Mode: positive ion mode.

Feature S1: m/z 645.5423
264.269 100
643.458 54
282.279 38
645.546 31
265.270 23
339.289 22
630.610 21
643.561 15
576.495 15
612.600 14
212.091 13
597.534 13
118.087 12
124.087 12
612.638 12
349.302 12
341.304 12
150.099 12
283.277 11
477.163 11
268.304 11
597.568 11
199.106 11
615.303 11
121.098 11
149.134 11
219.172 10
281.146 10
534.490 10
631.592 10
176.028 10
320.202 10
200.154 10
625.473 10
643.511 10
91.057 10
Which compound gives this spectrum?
Tentative composition C39H74NaO5+. The call may need more than this one scan. Much of the strong signal is not assigned to this ion. RT 12.4 min.

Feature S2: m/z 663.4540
551.329 100 C34H48O4P+
495.265 73 C30H40O4P+
607.389 59 C38H56O4P+
552.336 46 C34H49O4P+•
439.203 36 C26H32O4P+
663.457 32 precursor
496.267 30
608.391 22
440.206 17
383.141 15 C22H24O4P+
553.336 13
497.271 11
132.101 7
552.419 6
264.269 6
282.279 6
619.497 6
405.833 6
660.557 6
209.122 5
551.854 5
292.293 5
418.671 5
105.068 5
262.256 5
276.265 5
551.421 5
541.859 5
659.648 5
661.221 5
291.236 5
610.407 5
649.649 5
279.230 5
155.118 4
661.496 4
Identity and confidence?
[M+H]+ of C42H63O4P, probably Tris(2,4-di-tert-butylphenyl)phosphate, CC(C)(C)c1ccc(OP(=O)(Oc2ccc(C(C)(C)C)cc2C(C)(C)C)Oc2ccc(C(C)(C)C)cc2C(C)(C)C)c(C(C)(C)C)c1. Class: Organic phosphoric acids and derivatives. RT 11.7 min.
Chance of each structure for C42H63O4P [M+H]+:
Tris(2,4-di-tert-butylphenyl)phosphate, CC(C)(C)c1ccc(OP(=O)(Oc2ccc(C(C)(C)C)cc2C(C)(C)C)Oc2ccc(C(C)(C)C)cc2C(C)(C)C)c(C(C)(C)C)c1 (0.80)
none of these (0.20)

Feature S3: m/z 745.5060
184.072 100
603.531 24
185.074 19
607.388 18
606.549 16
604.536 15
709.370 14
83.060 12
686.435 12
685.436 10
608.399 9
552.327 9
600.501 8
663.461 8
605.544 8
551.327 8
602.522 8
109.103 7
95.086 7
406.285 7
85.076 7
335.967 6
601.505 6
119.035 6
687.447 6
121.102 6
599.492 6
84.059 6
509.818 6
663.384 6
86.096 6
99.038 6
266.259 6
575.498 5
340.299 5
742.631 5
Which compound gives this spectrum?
Precursor loses C3H9N to 686.435. By mass alone: 121.102 C9H13+, 95.086 C7H11+, 86.096 C5H12N+, 85.076 C4H9N2+, 83.060 C4H7N2+. RT 11.8 min.

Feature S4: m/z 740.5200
603.535 100 C37H72NaO4+
599.505 74
164.009 59 C2H8NNaO4P+
600.504 42
264.272 30
601.508 22
564.538 20
546.530 19
263.235 18 C16H32NaO+
93.067 17
495.268 17
337.270 15
265.249 14 C16H34NaO+
698.483 13
239.234 13
166.126 12
374.748 12
120.963 12
252.267 12
105.076 12
264.324 12
695.460 11 C37H69NaO8P+
702.160 11
219.205 11
134.096 11 C9H12N+
139.115 11
231.180 11
306.282 11
389.251 10
339.290 10 C21H39O3+
617.499 10
177.159 10
222.184 10 C12H25NNaO+
173.128 10
253.253 10 C17H33O+
282.330 10
Which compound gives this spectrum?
Tentatively the lipid PE 34:1 (C39H76NO8P, [M+Na]+). RT 12.2 min.

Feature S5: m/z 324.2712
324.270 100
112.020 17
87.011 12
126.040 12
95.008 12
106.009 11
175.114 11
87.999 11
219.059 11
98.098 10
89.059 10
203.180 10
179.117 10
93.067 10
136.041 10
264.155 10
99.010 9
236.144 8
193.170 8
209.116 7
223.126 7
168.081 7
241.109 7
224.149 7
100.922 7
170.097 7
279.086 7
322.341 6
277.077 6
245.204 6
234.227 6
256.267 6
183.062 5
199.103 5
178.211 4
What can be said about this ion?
By mass alone: 170.097 C12H12N+, 89.059 C4H9O2+. RT 11.6 min.

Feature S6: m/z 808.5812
184.074 100
146.982 13 C2H5NaO4P+
185.077 12
184.108 10
808.576 10 precursor
806.564 8
86.098 6
227.202 6
567.432 6
750.497 6
627.526 6
761.433 6
50.032 6
144.120 5
89.059 5
640.495 5
179.109 5
183.851 5
749.558 5
804.609 5
410.857 5
507.370 5
211.095 5 C9H16NaO4+
787.598 5
804.568 5
147.988 5
165.166 5
232.072 5 C7H16NNaO4P+
171.104 5
601.529 5
749.510 5 C41H75NaO8P+
790.608 5
478.323 5
687.442 5
487.206 5
805.156 5
What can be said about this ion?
Tentative composition C44H84NNaO8P+. Class: Glycerophospholipids. RT 12.2 min.

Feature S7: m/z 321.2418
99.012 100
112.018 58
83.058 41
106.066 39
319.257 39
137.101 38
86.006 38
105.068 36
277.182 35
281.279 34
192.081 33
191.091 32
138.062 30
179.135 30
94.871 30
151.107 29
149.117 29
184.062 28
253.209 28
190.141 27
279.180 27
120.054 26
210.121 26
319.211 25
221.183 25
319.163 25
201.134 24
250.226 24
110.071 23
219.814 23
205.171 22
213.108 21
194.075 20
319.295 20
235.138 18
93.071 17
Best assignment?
Tentative composition C20H33O3+. Much of the strong signal is not assigned to this ion. RT 11.7 min.

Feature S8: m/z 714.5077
577.518 100 C37H69O4+
573.485 27
574.493 17
578.523 14
109.101 10 C8H13+
265.249 9
313.270 9
184.068 8
308.292 8
282.284 7
121.101 6 C9H13+
245.226 6 C18H29+
339.286 6
95.083 5
239.236 5
575.496 5
576.496 5
137.132 5
146.105 4
123.118 4 C9H15+
277.224 4
81.075 4
165.118 4
208.129 4
122.073 4
147.121 4
133.083 4
578.791 4
249.255 4
370.374 4
177.162 4
476.295 4
575.612 4
97.099 3
571.450 3
418.256 3
What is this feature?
The ion is C39H73NO8P+. Class: Glycerophospholipids. A better scan would help confirm this. RT 12.3 min.

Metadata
Source given for the study: Homo sapiens
MS platform: maXis
Run details: material: fermented food; food sample: FF5
Title: CF Sputum vs. Food
Accession: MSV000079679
